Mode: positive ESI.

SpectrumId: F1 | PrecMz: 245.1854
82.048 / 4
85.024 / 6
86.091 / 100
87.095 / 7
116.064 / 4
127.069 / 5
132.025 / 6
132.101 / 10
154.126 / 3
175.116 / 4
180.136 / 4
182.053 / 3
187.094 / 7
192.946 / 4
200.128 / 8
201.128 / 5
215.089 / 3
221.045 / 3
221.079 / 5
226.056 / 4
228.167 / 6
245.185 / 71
Tentative composition C12H25N2O3+. Much of the strong signal is not assigned to this ion. Eluted at 2.1 min.

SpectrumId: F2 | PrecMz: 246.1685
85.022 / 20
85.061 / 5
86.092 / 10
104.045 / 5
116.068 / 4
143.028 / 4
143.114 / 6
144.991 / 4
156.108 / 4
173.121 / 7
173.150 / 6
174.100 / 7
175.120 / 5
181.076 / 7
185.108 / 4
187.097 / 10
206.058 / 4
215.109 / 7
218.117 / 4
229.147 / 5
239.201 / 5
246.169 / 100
The ion is C12H24NO4+. A better scan would help confirm this. Eluted at 2.1 min.

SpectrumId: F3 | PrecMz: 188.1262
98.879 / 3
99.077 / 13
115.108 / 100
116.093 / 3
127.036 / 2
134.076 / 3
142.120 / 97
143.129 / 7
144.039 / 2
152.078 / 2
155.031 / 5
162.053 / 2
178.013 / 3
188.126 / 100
Tentative composition C9H18NO3+. A better scan would help confirm this. Eluted at 2.1 min.

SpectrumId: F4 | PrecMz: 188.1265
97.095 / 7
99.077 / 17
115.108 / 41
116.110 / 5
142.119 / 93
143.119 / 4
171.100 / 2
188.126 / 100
Tentative composition C9H18NO3+. A better scan would help confirm this. Eluted at 2.1 min.

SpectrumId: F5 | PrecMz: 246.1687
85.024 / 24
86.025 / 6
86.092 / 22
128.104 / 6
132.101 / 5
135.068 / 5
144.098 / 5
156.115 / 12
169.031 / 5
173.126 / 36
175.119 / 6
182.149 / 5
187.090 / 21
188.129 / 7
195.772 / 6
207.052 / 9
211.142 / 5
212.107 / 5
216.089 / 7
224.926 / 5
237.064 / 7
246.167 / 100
The ion is C12H24NO4+. A better scan would help confirm this. Eluted at 2.1 min.

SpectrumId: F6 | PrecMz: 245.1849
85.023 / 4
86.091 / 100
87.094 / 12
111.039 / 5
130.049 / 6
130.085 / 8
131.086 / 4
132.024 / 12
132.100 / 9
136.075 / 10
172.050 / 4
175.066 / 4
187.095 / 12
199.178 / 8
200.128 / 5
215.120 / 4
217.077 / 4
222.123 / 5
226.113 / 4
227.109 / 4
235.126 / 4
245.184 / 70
C12H25N2O3+; most likely C12H24N2O3 as [M+H]+. No structure assigned. Much of the strong signal is not assigned to this ion. Eluted at 2.2 min.

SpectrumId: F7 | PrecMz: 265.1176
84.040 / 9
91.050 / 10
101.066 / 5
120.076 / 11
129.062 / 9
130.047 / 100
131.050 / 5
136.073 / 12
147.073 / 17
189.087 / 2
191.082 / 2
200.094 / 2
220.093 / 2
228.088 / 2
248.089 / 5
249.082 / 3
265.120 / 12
The ion is C13H17N2O4+. A better scan would help confirm this. Much of the strong signal is not assigned to this ion. Eluted at 2.1 min.

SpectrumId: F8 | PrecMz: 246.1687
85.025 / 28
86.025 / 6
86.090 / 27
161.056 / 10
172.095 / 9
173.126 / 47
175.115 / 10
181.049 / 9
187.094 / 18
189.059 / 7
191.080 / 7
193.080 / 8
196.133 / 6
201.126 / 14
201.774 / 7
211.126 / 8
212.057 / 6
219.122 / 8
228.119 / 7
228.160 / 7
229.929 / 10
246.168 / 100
Tentative composition C12H24NO4+. A better scan would help confirm this. Eluted at 2.1 min.

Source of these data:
Sample origin: Homo sapiens
Mass spectrometer: maXis
Sample: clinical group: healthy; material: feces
Data set: DrugMetabolism
Tags: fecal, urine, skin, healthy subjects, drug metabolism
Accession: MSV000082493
